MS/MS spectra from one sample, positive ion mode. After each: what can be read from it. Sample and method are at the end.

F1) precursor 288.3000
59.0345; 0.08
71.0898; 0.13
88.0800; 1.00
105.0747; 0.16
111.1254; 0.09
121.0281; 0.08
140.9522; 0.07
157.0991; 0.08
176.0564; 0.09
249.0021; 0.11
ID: No formula scored well. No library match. RT = 616 s

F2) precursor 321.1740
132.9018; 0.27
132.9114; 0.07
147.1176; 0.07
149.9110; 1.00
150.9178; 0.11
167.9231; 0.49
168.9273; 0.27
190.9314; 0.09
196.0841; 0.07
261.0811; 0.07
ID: By mass alone: 147.1176 C11H15+. No formula scored well. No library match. RT = 144 s

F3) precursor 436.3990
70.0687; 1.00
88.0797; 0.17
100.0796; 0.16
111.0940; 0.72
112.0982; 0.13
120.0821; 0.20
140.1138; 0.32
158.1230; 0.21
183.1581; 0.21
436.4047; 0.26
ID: By mass alone: 120.0821 C8H10N+. No formula scored well. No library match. RT = 97 s

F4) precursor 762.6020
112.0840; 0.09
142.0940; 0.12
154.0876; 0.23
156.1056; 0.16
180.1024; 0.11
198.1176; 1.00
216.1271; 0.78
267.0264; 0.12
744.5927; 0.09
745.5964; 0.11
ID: By mass alone: 154.0876 C8H12NO2+. No formula scored well. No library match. RT = 289 s

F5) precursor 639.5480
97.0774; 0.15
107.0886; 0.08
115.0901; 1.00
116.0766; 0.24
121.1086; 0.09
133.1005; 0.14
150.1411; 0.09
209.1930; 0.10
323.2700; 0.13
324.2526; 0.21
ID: By mass alone: 97.0774 C5H9N2+. No formula scored well. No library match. RT = 380 s

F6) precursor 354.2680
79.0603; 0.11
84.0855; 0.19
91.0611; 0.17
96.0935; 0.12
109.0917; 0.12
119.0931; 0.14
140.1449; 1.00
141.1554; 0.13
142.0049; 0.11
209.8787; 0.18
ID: By mass alone: 140.1449 C9H18N+. No formula scored well. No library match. RT = 264 s

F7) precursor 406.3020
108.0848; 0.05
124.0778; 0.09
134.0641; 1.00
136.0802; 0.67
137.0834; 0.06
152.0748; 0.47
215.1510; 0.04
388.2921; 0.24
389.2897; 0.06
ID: Precursor loses H2O to 388.2921. Candidate ion formulas, none certain: C21H44NO4S+, score 0.84. Top candidate: [M+H]+ of C21H43NO4S. Assuming C21H44NO4S+: peaks explained: 388.2921 C21H42NO3S+, 152.0748 C5H14NO2S+, 136.0802 C5H14NOS+, 134.0641 C5H12NOS+. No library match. RT = 233 s

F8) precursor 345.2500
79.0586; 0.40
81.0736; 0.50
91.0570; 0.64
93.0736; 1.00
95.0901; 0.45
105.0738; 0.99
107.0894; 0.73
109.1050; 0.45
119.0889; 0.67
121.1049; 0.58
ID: No formula scored well. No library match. RT = 350 s

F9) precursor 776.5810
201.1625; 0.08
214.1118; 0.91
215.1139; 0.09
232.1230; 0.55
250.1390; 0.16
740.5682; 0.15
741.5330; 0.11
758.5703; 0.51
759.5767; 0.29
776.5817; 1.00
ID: Precursor loses H2O to 758.5703. No formula scored well. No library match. RT = 217 s

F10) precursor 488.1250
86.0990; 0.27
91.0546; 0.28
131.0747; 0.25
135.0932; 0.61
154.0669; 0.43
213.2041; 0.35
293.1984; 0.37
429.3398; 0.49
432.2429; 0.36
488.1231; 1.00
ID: By mass alone: 154.0669 C11H8N+, 135.0932 C8H11N2+, 91.0546 C7H7+. No formula scored well. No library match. RT = 524 s

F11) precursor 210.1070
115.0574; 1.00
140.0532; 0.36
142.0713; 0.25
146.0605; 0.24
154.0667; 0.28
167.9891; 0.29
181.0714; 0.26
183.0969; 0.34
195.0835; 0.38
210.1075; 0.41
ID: Precursor loses HCN to 183.0969. No formula scored well. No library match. RT = 114 s

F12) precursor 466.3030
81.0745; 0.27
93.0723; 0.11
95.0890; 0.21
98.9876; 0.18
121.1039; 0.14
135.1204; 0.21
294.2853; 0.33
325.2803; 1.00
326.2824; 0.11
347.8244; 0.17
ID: Ion formula probably C26H44NO4S+. This scan alone may not settle the call. RT = 247 s

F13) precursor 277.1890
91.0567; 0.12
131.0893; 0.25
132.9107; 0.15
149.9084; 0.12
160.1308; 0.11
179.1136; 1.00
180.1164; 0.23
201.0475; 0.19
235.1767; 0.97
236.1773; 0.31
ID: Precursor loses C2H2O to 235.1767. No formula scored well. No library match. RT = 364 s

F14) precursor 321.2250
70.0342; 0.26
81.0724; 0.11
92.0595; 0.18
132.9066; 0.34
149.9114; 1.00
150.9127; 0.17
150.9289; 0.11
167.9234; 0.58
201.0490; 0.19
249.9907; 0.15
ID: No formula scored well. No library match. RT = 162 s

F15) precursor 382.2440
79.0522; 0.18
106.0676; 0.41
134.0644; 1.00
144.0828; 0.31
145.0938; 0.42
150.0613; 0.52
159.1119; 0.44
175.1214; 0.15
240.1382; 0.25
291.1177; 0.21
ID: No formula scored well. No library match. RT = 239 s

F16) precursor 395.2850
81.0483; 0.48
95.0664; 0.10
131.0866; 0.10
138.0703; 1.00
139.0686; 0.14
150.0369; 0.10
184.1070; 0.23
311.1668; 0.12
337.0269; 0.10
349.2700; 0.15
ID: By mass alone: 131.0866 C10H11+. No formula scored well. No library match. RT = 386 s

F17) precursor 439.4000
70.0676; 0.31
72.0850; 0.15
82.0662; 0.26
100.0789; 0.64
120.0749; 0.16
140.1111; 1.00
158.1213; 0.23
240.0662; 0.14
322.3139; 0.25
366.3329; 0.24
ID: By mass alone: 82.0662 C5H8N+. No formula scored well. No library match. RT = 95 s

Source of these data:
Organism: Burkholderia glumae
Acquired on: Xevo G2 Q-Tof
Preparation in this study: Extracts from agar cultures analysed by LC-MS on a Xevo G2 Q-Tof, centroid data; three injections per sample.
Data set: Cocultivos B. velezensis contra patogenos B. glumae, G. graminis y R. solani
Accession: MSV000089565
